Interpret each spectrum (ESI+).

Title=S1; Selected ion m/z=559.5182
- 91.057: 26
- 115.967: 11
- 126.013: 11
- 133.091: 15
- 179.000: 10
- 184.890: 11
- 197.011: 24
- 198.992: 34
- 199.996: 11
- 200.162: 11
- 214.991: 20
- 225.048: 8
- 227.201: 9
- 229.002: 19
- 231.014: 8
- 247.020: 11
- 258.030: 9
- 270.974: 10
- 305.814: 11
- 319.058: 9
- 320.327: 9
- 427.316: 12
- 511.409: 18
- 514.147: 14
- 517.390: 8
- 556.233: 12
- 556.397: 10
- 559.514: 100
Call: The ion is C34H68N2NaO2+. This ion alone may not settle the call. Much of the strong signal is not assigned to this ion. Retention time: 10.1 min.

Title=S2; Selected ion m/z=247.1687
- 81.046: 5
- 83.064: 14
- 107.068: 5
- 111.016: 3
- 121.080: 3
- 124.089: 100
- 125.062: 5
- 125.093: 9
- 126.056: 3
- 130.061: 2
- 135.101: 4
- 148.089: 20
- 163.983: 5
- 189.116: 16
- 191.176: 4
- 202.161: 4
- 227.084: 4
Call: The ion at 124.089 would be the monomer if this is a proton-bound dimer. Formula candidates: C16H23O2+ 0.15. Retention time: 10.3 min.

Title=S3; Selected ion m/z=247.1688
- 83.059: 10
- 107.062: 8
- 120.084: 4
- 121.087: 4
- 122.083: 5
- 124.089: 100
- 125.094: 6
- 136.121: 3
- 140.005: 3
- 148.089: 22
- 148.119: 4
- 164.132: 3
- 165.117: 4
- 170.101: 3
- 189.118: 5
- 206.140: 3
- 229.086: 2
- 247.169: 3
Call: The ion at 124.089 would be the monomer if this is a proton-bound dimer. Formula candidates: C16H23O2+ 0.38. Retention time: 10.3 min.

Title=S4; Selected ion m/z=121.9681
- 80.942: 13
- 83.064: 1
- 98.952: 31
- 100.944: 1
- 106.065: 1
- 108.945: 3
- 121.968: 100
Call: Likely inorganic or metal-containing ion. Estimated probability 0.80. Retention time: 10.4 min.

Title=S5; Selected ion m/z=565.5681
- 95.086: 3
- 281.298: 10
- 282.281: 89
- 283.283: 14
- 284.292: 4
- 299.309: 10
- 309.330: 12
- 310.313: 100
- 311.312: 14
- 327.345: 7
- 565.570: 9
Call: [M+H]+ of C36H72N2O2; probably N-[2-(hexadecanoylamino)ethyl]octadecanamide, CCCCCCCCCCCCCCCCCC(=O)NCCNC(=O)CCCCCCCCCCCCCCC or a near isomer. Estimated probability 0.73. Retention time: 10.4 min.
Ranked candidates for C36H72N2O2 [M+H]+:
  0.73 N-[2-(hexadecanoylamino)ethyl]octadecanamide, CCCCCCCCCCCCCCCCCC(=O)NCCNC(=O)CCCCCCCCCCCCCCC
  0.27 something else
Peak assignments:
  281.298 C18H37N2+
  282.281 C18H36NO+
  310.313 C20H40NO+
  565.570 precursor

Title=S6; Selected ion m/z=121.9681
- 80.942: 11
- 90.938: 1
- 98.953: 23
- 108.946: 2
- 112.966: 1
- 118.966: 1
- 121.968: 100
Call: Likely inorganic or metal-containing ion. Estimated probability 0.80. Retention time: 10.5 min.

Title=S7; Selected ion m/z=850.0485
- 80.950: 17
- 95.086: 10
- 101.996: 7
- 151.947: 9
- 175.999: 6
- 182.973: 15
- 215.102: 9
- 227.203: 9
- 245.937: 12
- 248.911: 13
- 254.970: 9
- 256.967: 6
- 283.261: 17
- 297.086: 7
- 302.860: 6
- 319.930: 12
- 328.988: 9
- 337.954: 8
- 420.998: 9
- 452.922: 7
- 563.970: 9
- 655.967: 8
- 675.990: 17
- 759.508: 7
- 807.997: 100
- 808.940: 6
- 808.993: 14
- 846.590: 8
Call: Neutral losses: C3H6 to 807.997. Retention time: 10.5 min.

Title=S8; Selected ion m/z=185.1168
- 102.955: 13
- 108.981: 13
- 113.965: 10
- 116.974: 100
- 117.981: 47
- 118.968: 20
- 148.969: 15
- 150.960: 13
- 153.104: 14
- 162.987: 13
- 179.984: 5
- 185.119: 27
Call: Likely inorganic or metal-containing ion. Estimated probability 0.80. Retention time: 10.5 min.

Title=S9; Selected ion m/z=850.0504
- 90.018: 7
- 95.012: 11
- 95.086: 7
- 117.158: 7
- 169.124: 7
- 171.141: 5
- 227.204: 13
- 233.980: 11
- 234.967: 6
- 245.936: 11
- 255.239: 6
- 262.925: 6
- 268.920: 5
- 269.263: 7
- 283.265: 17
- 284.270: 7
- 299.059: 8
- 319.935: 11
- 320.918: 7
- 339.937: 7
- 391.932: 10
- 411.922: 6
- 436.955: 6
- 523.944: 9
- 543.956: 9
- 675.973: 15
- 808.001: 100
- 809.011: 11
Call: Neutral losses: C3H6 to 808.001. Retention time: 10.6 min.

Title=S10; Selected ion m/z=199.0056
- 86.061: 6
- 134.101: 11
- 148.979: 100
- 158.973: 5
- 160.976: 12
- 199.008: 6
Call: Likely inorganic or metal-containing ion. Estimated probability 0.80. Retention time: 10.6 min.

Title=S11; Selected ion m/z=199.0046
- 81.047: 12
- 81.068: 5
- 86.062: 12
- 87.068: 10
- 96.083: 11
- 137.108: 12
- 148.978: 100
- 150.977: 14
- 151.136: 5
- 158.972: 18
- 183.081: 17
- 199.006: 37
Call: Likely inorganic or metal-containing ion. Estimated probability 0.80. Retention time: 10.6 min.

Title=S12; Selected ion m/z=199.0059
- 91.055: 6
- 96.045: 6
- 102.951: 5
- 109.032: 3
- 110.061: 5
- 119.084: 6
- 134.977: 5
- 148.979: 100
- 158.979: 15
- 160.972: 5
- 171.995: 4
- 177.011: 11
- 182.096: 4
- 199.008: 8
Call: Likely inorganic or metal-containing ion. A better scan would help confirm this. Estimated probability 0.77. Retention time: 10.6 min.

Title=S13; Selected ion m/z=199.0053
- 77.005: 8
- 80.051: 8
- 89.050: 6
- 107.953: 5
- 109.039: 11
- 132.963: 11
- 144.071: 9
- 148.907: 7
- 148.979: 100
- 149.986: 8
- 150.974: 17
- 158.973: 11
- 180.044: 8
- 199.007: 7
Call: Likely inorganic or metal-containing ion. Estimated probability 0.80. Retention time: 10.7 min.

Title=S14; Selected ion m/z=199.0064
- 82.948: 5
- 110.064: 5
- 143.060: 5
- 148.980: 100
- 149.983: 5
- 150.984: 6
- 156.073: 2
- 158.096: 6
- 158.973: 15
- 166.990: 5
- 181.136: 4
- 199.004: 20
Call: Likely inorganic or metal-containing ion. Estimated probability 0.80. Retention time: 10.8 min.

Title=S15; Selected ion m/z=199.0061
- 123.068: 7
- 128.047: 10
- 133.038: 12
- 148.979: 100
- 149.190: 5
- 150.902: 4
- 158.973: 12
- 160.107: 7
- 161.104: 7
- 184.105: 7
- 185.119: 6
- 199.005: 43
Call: Likely inorganic or metal-containing ion. A better scan would help confirm this. Estimated probability 0.78. Retention time: 10.8 min.

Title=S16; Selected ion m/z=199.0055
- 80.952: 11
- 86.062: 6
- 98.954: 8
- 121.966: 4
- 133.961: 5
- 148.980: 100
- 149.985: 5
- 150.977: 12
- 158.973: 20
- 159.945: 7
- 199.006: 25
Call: Likely inorganic or metal-containing ion. Estimated probability 0.80. Retention time: 10.8 min.

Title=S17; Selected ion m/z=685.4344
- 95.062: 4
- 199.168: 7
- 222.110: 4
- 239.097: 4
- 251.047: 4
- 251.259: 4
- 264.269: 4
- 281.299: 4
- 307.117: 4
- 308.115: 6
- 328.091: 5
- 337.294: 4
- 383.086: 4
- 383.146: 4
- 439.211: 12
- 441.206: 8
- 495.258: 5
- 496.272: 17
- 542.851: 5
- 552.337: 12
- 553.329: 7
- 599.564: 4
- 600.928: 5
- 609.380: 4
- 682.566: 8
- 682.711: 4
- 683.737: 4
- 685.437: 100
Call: Unassigned. Retention time: 10.8 min.

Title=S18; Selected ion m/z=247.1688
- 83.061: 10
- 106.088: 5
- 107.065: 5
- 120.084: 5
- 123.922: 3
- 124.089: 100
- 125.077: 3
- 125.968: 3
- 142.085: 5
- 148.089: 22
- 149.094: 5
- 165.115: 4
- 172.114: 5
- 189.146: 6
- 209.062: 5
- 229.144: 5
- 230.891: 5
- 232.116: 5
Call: The ion at 124.089 would be the monomer if this is a proton-bound dimer. Formula candidates: C16H23O2+ 0.25. Retention time: 10.9 min.

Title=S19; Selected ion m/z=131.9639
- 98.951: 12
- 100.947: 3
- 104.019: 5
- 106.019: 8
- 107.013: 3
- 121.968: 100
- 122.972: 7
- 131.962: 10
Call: Likely inorganic or metal-containing ion. Estimated probability 0.80. Retention time: 11.1 min.

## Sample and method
The study covers: Mus musculus, Trypanosoma cruzi
Mass spectrometer: maXis
Title: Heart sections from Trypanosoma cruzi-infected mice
